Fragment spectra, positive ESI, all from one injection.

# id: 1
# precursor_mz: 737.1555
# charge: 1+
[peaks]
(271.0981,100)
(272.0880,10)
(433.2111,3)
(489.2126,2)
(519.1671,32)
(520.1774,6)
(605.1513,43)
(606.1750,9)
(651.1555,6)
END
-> Candidate ion formulas, none certain: C24H39N2O20P2+ (score 0.20, explains 92%). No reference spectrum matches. RT = 2977 s Collision energy 35.

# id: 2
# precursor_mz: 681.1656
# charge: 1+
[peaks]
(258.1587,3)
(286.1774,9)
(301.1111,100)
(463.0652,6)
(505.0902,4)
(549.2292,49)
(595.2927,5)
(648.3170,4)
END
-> Best ion formula, uncertain: C30H33O18+. This scan alone may not settle the call. RT = 2984 s Collision energy 35.

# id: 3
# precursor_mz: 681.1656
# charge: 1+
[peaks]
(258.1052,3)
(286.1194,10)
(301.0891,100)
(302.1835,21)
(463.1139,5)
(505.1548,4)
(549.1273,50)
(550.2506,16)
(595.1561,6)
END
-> Best ion formula, uncertain: C30H33O18+. This scan alone may not settle the call. RT = 2985 s Collision energy 35.

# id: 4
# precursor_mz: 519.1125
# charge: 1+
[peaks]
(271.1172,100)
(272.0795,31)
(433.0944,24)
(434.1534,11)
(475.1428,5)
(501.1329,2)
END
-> Best ion formula, uncertain: C24H23O13+. This scan alone may not settle the call. RT = 2992 s Collision energy 35.

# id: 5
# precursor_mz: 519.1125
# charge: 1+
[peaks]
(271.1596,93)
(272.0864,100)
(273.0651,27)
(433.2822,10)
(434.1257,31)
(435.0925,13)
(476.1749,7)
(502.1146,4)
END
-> Best ion formula, uncertain: C24H23O13+. This scan alone may not settle the call. Some main peaks are unassigned, so the spectrum may be mixed. RT = 2993 s Collision energy 35.

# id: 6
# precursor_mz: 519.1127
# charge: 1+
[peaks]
(271.0599,100) "C15H11O5+"
(272.0639,37)
(433.0950,23)
(434.1895,13)
(475.1448,4)
(476.1874,2)
(501.1261,3)
END
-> Best ion formula, uncertain: C24H23O13+. This scan alone may not settle the call. (p = 0.88). RT = 2996 s Collision energy 35.
Candidates, with the chance of each: Pelargonidin 3-O-(6-O-malonyl-glucoside), O=C(O)CC(=O)OCC1OC(Oc2cc3c(O)cc(O)cc3[o+]c2-c2ccc(O)cc2)C(O)C(O)C1O as [M]+ (0.07) | Malonylgenistin, O=C(O)CC(=O)OCC1OC(Oc2cc(O)c3c(=O)c(-c4ccc(O)cc4)coc3c2)C(O)C(O)C1O as [M+H]+ (0.03) | not listed (0.90)

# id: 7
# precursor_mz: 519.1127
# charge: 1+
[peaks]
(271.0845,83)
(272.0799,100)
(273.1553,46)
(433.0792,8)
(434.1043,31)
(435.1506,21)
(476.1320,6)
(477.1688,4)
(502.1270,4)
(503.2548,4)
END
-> Best ion formula, uncertain: C24H23O13+. This scan alone may not settle the call. Some main peaks are unassigned, so the spectrum may be mixed. RT = 2997 s Collision energy 35.

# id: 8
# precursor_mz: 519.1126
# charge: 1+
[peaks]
(271.0836,80)
(272.1049,100) "C16H16O4+•"
(273.1062,27)
(433.1425,7)
(434.1190,30) "C21H22O10+•"
(435.2072,17)
(476.0153,4)
(477.1816,3)
(502.1099,3)
(503.2238,3)
END
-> Best ion formula, uncertain: C24H23O13+. This scan alone may not settle the call. (p = 0.88). RT = 3000 s Collision energy 35.
Candidates, with the chance of each: Pelargonidin 3-O-(6-O-malonyl-glucoside), O=C(O)CC(=O)OCC1OC(Oc2cc3c(O)cc(O)cc3[o+]c2-c2ccc(O)cc2)C(O)C(O)C1O as [M]+ (0.07) | Malonylgenistin, O=C(O)CC(=O)OCC1OC(Oc2cc(O)c3c(=O)c(-c4ccc(O)cc4)coc3c2)C(O)C(O)C1O as [M+H]+ (0.03) | not listed (0.90)

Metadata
Listed for the study as a whole: Petroselinum crispum, blank sample
Mass spectrometer: LTQ-FT (Thermo Fisher Scientific)
Sample metadata: treatment: cultivation shelf grown; organism: Petroselinum crispum; tissue: shoot; cultivar: Paramount
Title: LC-MS analysis of parsley
